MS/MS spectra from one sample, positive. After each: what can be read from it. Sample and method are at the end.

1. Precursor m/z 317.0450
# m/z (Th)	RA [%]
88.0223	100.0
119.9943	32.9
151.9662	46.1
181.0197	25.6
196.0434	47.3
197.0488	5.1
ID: Formula candidates: C11H13N2O7S+ (score 0.40, explains 83%). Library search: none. It comes off at 1230 s.

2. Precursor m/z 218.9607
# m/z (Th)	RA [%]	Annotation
130.9989	4.8	C5H7S2+
143.0168	4.7	C6H7O2S+
158.9937	100.0	C6H7OS2+
174.9887	4.3	C6H7O2S2+
176.9502	11.7	C5H5OS3+
200.9502	15.7	C7H5OS3+
218.9609	23.8	C7H7O2S3+ (precursor)
ID: Tentative composition C7H7O2S3+. Estimated probability 0.67. It comes off at 1231 s.
Candidates for C7H6O2S3 [M+H]+, with the chance of each: CC(=O)c1sc(=S)sc1C(C)=O (in silico), p=12% | none of these, p=88%

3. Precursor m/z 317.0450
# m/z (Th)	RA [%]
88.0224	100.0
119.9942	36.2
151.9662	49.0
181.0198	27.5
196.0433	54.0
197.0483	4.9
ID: Formula candidates: C11H13N2O7S+ (score 0.12, explains 83%). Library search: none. It comes off at 1232 s.

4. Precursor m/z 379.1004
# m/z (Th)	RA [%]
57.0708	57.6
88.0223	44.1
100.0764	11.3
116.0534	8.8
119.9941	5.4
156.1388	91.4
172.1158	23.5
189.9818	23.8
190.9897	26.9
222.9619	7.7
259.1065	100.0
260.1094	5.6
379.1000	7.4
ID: Low-mass fragments fit 156.1388 C9H18NO+, 100.0764 C5H10NO+, 57.0708 C4H9+. Formula candidates: C14H23N2O6S2+ (score 0.09, explains 90%). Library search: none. It comes off at 1232 s.

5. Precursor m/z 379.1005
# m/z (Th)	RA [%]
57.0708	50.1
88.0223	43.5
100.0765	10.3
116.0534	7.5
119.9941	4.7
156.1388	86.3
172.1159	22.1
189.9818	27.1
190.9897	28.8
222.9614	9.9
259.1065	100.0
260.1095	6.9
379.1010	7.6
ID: Low-mass fragments fit 100.0765 C5H10NO+, 57.0708 C4H9+. Formula candidates: C14H23N2O6S2+ (score 0.12, explains 95%). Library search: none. It comes off at 1232 s.

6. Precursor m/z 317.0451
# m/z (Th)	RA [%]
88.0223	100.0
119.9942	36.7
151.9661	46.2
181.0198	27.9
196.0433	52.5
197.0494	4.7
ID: Formula candidates: C11H13N2O7S+ (score 0.30, explains 84%). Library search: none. It comes off at 1233 s.

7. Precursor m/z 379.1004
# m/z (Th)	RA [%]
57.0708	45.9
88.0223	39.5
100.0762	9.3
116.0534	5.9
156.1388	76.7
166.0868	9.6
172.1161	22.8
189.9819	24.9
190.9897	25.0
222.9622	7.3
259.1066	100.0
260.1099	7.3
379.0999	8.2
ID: Low-mass fragments fit 156.1388 C9H18NO+, 100.0762 C5H10NO+, 57.0708 C4H9+. Formula candidates: C14H23N2O6S2+ (score 0.10, explains 98%). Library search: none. It comes off at 1234 s.

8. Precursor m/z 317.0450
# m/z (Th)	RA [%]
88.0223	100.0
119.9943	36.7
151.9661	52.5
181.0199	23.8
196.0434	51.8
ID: Formula candidates: C11H13N2O7S+ (score 0.41, explains 77%). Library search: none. It comes off at 1234 s.

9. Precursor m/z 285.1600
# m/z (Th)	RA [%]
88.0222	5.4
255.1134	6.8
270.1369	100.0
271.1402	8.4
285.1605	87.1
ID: Likely formula C17H20N2O2 ([M+H]+, ion C17H21N2O2+). It comes off at 1235 s.

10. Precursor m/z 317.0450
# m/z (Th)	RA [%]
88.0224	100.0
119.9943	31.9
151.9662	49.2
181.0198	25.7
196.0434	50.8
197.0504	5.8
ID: Formula candidates: C11H13N2O7S+ (score 0.35, explains 81%). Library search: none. It comes off at 1235 s.

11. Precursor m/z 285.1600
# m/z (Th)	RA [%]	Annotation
255.1128	6.0
270.1370	100.0	C16H18N2O2+•
271.1403	11.4
285.1605	76.6	C17H21N2O2+ (precursor)
ID: Likely formula C17H20N2O2 ([M+H]+, ion C17H21N2O2+). Estimated probability 0.76. It comes off at 1235 s.

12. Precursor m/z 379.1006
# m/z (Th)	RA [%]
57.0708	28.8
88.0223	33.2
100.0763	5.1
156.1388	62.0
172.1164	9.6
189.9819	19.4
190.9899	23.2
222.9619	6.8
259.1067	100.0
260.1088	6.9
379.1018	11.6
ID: Low-mass fragments fit 156.1388 C9H18NO+, 100.0763 C5H10NO+, 57.0708 C4H9+. Formula: undetermined. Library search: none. It comes off at 1235 s.

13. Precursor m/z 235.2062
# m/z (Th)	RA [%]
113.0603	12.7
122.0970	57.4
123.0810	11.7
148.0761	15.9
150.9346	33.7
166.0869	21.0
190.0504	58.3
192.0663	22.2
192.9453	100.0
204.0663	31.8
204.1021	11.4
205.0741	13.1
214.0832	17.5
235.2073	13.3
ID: Tentative composition C16H27O+. This spectrum alone may not be enough to confirm it. Much of the strong signal is not assigned to this ion. It comes off at 1237 s.

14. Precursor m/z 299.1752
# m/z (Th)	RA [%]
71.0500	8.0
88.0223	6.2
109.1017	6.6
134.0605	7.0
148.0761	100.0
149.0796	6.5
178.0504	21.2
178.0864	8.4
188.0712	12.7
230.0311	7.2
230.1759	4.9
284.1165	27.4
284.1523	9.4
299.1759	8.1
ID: Low-mass fragments fit 109.1017 C8H13+, 71.0500 C4H7O+. Formula candidates: C18H23N2O2+ (score 0.10, explains 48%). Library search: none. It comes off at 1240 s.

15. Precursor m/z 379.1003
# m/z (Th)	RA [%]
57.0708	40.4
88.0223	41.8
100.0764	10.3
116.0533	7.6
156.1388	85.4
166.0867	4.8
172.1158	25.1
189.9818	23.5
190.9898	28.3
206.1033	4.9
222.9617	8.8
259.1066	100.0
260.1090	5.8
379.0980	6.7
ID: Low-mass fragments fit 100.0764 C5H10NO+, 57.0708 C4H9+. Formula candidates: C14H23N2O6S2+ (score 0.10, explains 87%). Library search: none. It comes off at 1242 s.

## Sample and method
Source given for the study: environmental samples
Method: hydroxyl derivatization
Study: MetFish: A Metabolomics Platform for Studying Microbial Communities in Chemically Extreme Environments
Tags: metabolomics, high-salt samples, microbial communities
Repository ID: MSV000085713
